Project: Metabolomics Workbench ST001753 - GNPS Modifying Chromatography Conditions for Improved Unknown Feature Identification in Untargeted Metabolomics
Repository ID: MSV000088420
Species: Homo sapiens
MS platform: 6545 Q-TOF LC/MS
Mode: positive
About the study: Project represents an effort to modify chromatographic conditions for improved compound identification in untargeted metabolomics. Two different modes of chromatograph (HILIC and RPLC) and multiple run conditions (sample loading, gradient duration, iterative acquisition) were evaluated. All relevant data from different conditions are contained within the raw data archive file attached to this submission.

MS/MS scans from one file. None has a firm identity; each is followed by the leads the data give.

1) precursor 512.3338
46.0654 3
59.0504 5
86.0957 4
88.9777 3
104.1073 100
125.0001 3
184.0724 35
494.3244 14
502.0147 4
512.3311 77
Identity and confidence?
Tentatively the lipid LPC 16:0;O (C24H50NO8P, [M+H]+).
Peak assignments: m/z 512.3311 C24H51NO8P+ (precursor) | m/z 494.3244 C24H49NO7P+ (loss of H2O) | m/z 184.0724 C5H15NO4P+ | m/z 104.1073 C5H14NO+ | m/z 86.0957 C5H12N+

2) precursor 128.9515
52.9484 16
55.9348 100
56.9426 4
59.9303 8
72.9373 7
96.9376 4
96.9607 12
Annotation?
Reads as inorganic or metal-containing ion.

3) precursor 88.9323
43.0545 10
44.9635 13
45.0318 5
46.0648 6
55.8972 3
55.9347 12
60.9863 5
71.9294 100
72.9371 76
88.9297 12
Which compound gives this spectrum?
Reads as inorganic or metal-containing ion.

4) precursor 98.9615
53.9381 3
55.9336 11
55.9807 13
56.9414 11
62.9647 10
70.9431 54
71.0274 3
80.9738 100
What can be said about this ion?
Reads as inorganic or metal-containing ion.

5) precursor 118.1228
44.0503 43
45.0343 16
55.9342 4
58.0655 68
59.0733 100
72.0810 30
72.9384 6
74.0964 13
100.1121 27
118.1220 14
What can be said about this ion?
Likely N,N-Diethylethanolamine, CCN(CC)CCO (C6H15NO, [M+H]+). Likely class: Organonitrogen compounds.
Possible structures for C6H15NO [M+H]+ (probability): N,N-Diethylethanolamine, CCN(CC)CCO (0.80) | something else (0.20)
Peak assignments: m/z 118.1220 C6H16NO+ (precursor) | m/z 100.1121 C6H14N+ (loss of H2O) | m/z 74.0964 C4H12N+ (loss of C2H4O) | m/z 72.0810 C4H10N+ (loss of C2H6O) | m/z 58.0655 C3H8N+ (loss of C3H8O) | m/z 45.0343 C2H5O+ (loss of C4H11N) | m/z 44.0503 C2H6N+ (loss of C4H10O)

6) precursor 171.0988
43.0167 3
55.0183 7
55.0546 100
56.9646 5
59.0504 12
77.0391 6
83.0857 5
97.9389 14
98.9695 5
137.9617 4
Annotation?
No formula scored well. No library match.

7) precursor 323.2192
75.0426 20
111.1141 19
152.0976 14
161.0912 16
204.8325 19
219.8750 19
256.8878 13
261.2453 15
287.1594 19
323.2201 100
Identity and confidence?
No formula scored well. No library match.

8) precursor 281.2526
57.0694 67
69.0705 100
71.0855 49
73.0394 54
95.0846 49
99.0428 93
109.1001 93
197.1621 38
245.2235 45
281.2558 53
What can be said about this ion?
Low-mass fragments fit 73.0394 C2H5N2O+, 71.0855 C5H11+, 69.0705 C5H9+, 57.0694 C4H9+. No formula scored well. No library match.

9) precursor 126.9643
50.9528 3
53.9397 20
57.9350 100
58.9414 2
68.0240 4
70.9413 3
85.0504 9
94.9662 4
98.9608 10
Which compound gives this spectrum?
Reads as inorganic or metal-containing ion.

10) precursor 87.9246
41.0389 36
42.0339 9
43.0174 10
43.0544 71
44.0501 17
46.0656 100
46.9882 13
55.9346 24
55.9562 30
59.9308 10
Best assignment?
No formula scored well. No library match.

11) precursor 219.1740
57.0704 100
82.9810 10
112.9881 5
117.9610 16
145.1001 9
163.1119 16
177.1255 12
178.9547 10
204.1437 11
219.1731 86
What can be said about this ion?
C15H23O+; most likely C15H22O as [M+H]+. No structure assigned.
Peak assignments: m/z 219.1731 C15H23O+ (precursor) | m/z 163.1119 C11H15O+ (loss of C4H8) | m/z 145.1001 C11H13+ (loss of C4H10O) | m/z 57.0704 C4H9+

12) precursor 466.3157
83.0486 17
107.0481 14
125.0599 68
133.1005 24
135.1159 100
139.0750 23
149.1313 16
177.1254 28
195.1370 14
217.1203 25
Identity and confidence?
C26H44NO6+; most likely C26H40O6 as [M+NH4]+. No structure assigned.
Peak assignments: m/z 195.1370 C12H19O2+ | m/z 149.1313 C11H17+ | m/z 139.0750 C8H11O2+ | m/z 135.1159 C10H15+ | m/z 133.1005 C10H13+ | m/z 125.0599 C7H9O2+ | m/z 107.0481 C7H7O+ | m/z 83.0486 C5H7O+

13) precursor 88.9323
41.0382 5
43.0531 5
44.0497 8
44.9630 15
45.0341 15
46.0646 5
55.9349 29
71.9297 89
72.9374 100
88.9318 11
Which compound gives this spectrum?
Reads as inorganic or metal-containing ion.

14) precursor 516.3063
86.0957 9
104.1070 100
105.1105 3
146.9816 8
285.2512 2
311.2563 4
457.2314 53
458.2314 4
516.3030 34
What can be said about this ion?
Losses from the precursor: C3H9N to 457.2314. Low-mass fragments fit 104.1070 C5H14NO+, 86.0957 C5H12N+. Formula candidates: C28H42N3O6+, score 0.09. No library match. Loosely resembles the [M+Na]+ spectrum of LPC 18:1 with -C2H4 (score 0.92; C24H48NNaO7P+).

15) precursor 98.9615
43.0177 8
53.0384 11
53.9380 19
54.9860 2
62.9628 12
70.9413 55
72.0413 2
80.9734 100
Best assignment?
Reads as inorganic or metal-containing ion.
